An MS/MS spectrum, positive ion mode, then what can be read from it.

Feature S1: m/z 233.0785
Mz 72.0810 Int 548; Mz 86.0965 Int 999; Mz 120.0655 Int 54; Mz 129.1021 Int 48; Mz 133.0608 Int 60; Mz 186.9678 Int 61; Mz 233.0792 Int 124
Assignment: By mass alone: 120.0655 C4H10NO3+, 86.0965 C5H12N+, 72.0810 C4H10N+. No formula scored well. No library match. RT = 0.2 min

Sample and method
Source given for the study: environmental samples
Mass spectrometer: Q Exactive
Preparation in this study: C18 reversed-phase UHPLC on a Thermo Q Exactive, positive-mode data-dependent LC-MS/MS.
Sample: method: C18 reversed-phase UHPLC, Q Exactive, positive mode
Dataset: EMP 500 Metabolomics
